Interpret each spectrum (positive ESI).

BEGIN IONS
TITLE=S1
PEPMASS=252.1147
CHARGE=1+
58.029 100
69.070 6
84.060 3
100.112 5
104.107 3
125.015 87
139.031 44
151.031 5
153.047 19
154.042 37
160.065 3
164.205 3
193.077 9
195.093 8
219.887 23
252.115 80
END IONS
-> Ion C14H19ClNO+, likely [M+H]+ of C14H18ClNO; structure open. Class: Benzene and substituted derivatives. Confidence 0.86. RT = 303 s.
Assigned peaks: 58.029 C2H4NO+; 69.070 C5H9+; 100.112 C6H14N+; 125.015 C7H6Cl+; 139.031 C8H8Cl+; 151.031 C9H8Cl+; 153.047 C9H10Cl+ (C5H9NO lost); 154.042 C8H9ClN+ (C6H10O lost); 193.077 C12H14Cl+ (C2H5NO lost); 195.093 C12H16Cl+ (C2H3NO lost); 252.115 C14H19ClNO+ (precursor)

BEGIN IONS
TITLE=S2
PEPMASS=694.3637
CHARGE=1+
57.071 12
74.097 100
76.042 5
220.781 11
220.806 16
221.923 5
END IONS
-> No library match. Formula candidates: C32H56NO15+ 0.13. Small ions: 74.097 C4H12N+. RT = 288 s

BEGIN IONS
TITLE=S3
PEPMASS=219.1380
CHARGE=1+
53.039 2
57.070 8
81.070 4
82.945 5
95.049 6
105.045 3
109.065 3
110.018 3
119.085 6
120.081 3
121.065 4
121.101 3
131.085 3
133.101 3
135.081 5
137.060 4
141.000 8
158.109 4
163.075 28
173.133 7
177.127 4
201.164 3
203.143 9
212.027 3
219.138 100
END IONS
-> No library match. Formula candidates: C14H19O2+ 0.82. If C14H19O2+: fragment formulas: 177.127 C12H17O+, 173.133 C13H17+, 163.075 C10H11O2+, 137.060 C8H9O2+, 135.081 C9H11O+, 133.101 C10H13+, 131.085 C10H11+, 121.101 C9H13+, 121.065 C8H9O+, 119.085 C9H11+, 109.065 C7H9O+, 95.049 C6H7O+, 81.070 C6H9+, 57.070 C4H9+, 53.039 C4H5+. Neutral losses: C2H2O to 177.127, CH2O2 to 173.133, C4H8 to 163.075. RT = 284 s

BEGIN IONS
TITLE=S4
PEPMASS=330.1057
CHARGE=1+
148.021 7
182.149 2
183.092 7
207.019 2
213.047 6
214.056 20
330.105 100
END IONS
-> Ion C20H16N3S+, likely [M+H]+ of C20H15N3S; structure open. Confidence 0.71. RT = 265 s.
Assigned peaks: 148.021 C8H6NS+; 183.092 C12H11N2+; 214.056 C12H10N2S+•; 330.105 C20H16N3S+ (precursor)

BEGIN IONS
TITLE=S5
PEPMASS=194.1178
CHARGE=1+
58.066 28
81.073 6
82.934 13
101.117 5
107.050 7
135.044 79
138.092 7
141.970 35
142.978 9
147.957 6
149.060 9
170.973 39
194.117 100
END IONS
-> The ion is C11H16NO2+. This scan alone may not settle the call. Confidence 0.94. RT = 302 s.
Assigned peaks: 58.066 C3H8N+; 107.050 C7H7O+ (C4H9NO lost); 135.044 C8H7O2+ (C3H9N lost); 138.092 C8H12NO+ (C3H4O lost); 149.060 C9H9O2+ (C2H7N lost); 194.117 C11H16NO2+ (precursor)

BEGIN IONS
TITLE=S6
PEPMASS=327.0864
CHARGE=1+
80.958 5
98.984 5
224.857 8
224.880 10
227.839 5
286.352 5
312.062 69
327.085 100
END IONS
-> Ion C18H15O6+, likely [M+H]+ of C18H14O6; structure open. RT = 292 s

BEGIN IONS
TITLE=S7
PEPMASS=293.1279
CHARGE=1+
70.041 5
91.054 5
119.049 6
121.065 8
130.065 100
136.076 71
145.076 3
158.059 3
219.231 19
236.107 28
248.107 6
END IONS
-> Tentative composition C18H17N2O2+. May be an in-source fragment. Confidence 0.70. RT = 274 s.
Assigned peaks: 91.054 C7H7+; 119.049 C8H7O+; 121.065 C8H9O+; 130.065 C9H8N+; 136.076 C8H10NO+; 236.107 C16H14NO+ (C2H3NO lost); 248.107 C17H14NO+ (CH3NO lost)

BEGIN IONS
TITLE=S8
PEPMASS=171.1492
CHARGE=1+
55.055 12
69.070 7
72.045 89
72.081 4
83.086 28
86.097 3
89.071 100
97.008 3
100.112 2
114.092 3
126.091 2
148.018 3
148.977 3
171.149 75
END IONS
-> Ion C9H19N2O+, likely [M+H]+ of C9H18N2O; structure open. Confidence 0.89. RT = 270 s.
Structure candidates for C9H18N2O [M+H]+, most likely first: 3-Cyclohexyl-1,1-dimethylurea, CN(C)C(=O)NC1CCCCC1 0.28; none of these 0.72
Assigned peaks: 55.055 C4H7+; 69.070 C5H9+; 72.045 C3H6NO+ (C6H13N lost); 83.086 C6H11+ (C3H8N2O lost); 89.071 C3H9N2O+ (C6H10 lost); 171.149 C9H19N2O+ (precursor)

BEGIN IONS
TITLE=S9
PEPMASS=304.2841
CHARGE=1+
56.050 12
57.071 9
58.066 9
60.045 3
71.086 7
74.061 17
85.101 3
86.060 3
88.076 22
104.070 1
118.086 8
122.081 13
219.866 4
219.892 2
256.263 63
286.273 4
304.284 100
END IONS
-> Tentatively N,N-bis(2-hydroxyethyl)tridecan-1-amine oxide, CCCCCCCCCCCCC[N+]([O-])(CCO)CCO or a related isomer (C17H37NO3, [M+H]+). Class: Organonitrogen compounds. Confidence 0.56. RT = 310 s.
Structure candidates for C17H37NO3 [M+H]+, most likely first: N,N-bis(2-hydroxyethyl)tridecan-1-amine oxide, CCCCCCCCCCCCC[N+]([O-])(CCO)CCO 0.56; none of these 0.44
Assigned peaks: 56.050 C3H6N+; 57.071 C4H9+; 58.066 C3H8N+; 60.045 C2H6NO+; 71.086 C5H11+; 74.061 C3H8NO+; 85.101 C6H13+; 86.060 C4H8NO+; 88.076 C4H10NO+; 118.086 C5H12NO2+; 122.081 C4H12NO3+; 256.263 C16H34NO+ (CH4O2 lost); 304.284 C17H38NO3+ (precursor)

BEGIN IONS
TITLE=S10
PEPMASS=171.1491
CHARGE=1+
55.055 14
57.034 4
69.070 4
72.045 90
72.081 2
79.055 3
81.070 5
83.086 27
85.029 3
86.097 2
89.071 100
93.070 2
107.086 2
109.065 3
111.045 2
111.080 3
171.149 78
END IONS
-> Ion C9H19N2O+, likely [M+H]+ of C9H18N2O; structure open. Confidence 0.89. RT = 302 s.
Structure candidates for C9H18N2O [M+H]+, most likely first: 3-Cyclohexyl-1,1-dimethylurea, CN(C)C(=O)NC1CCCCC1 0.28; none of these 0.72
Assigned peaks: 55.055 C4H7+; 57.034 C3H5O+; 69.070 C5H9+; 72.045 C3H6NO+ (C6H13N lost); 81.070 C6H9+ (C3H10N2O lost); 83.086 C6H11+ (C3H8N2O lost); 89.071 C3H9N2O+ (C6H10 lost); 171.149 C9H19N2O+ (precursor)

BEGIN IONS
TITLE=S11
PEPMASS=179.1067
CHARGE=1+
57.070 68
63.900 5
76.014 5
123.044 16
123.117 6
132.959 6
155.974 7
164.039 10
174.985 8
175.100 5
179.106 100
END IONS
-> Tentatively 4-tert-Butylbenzoic acid, CC(C)(C)c1ccc(C(=O)O)cc1 (C11H14O2, [M+H]+). This scan alone may not settle the call. Confidence 0.57. RT = 280 s.
Structure candidates for C11H14O2 [M+H]+, most likely first: 4-tert-Butylbenzoic acid, CC(C)(C)c1ccc(C(=O)O)cc1 0.57; none of these 0.43
Assigned peaks: 57.070 C4H9+; 123.044 C7H7O2+ (C4H8 lost); 123.117 C9H15+ (C2O2 lost); 179.106 C11H15O2+ (precursor)

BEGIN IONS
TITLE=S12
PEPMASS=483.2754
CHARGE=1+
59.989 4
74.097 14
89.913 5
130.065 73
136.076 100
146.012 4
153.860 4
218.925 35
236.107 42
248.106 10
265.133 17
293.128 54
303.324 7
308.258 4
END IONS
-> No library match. Formula: undetermined. Small ions: 136.076 C8H10NO+, 130.065 C9H8N+. Often a marker: 136.076 (tyrosine immonium), 130.065 (indole methylene); isomers are possible. RT = 276 s

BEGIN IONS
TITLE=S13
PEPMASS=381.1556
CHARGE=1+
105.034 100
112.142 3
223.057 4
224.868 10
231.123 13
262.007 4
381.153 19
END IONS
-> Tentative composition C20H21N4O4+. Confidence 0.51. RT = 274 s.
Structure candidates for C20H22N4O5 [M+H-H2O]+, most likely first: O=C(NN=CC(CC(O)C(O)CO)=NNC(=O)c1ccccc1)c1ccccc1 0.12; none of these 0.88
Assigned peaks: 105.034 C7H5O+; 231.123 C12H15N4O+; 381.153 C20H21N4O4+ (precursor)

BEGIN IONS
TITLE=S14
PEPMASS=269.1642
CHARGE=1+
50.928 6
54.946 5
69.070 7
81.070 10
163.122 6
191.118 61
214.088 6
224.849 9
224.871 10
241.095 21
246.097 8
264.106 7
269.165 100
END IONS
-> Ion C17H21N2O+, likely [M+H]+ of C17H20N2O; structure open. This scan alone may not settle the call. Confidence 0.77. RT = 278 s.
Assigned peaks: 69.070 C5H9+; 81.070 C6H9+; 191.118 C11H15N2O+ (C6H6 lost); 269.165 C17H21N2O+ (precursor)

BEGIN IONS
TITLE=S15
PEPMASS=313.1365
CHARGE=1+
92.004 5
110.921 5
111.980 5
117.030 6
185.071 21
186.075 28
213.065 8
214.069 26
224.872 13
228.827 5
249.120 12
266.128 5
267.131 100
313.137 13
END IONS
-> Tentative composition C12H22N2NaO6+. Confidence 0.72. RT = 305 s.
Assigned peaks: 185.071 C11H9N2O+; 186.075 C6H13NNaO4+; 214.069 C7H13NNaO5+ (C5H9NO lost); 249.120 C11H18N2NaO3+ (CH2O2 + H2O lost); 267.131 C11H20N2NaO4+ (CH2O2 lost); 313.137 C12H22N2NaO6+ (precursor)

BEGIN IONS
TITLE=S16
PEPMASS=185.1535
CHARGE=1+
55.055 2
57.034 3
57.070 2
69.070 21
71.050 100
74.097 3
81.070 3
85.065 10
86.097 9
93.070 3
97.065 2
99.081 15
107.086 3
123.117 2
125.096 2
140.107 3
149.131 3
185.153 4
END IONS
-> A weak lead: FA 11:1, C11H20O2, [M+H]+. Confidence 0.53. RT = 265 s.
Assigned peaks: 69.070 C5H9+; 71.050 C4H7O+; 85.065 C5H9O+; 99.081 C6H11O+ (C5H10O lost); 185.153 C11H21O2+ (precursor)

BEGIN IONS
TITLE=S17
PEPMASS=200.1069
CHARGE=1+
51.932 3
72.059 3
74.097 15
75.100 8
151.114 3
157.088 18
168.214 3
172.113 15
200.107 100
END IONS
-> Ion C13H14NO+, likely [M+H]+ of C13H13NO; structure open. RT = 286 s

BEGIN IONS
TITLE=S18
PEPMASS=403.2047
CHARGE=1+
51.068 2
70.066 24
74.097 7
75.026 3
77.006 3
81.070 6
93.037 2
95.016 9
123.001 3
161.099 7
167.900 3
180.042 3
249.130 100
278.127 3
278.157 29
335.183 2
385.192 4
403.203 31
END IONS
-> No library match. Formula: undetermined. Small ions: 81.070 C6H9+, 74.097 C4H12N+, 70.066 C4H8N+. Often a marker: 70.066 (proline immonium); isomers are possible. RT = 271 s

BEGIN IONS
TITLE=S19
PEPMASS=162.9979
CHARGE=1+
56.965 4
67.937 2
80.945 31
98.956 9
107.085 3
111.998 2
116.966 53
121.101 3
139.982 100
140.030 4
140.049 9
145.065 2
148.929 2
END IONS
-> Reads as inorganic or metal-containing ion. Confidence 0.80. RT = 288 s

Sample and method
Organism or sample type: Escherichia coli
MS platform: Q Exactive HF
Study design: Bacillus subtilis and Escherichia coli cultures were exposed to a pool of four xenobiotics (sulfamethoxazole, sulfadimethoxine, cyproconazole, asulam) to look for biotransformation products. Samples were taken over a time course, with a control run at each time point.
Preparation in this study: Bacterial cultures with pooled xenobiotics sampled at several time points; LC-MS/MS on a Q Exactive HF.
Time: time point 2
Method: Q Exactive HF
Title: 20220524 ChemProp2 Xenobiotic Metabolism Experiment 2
Tags: cyproconazole, Asulam, sulfamethoxazole, sulfadimethoxine
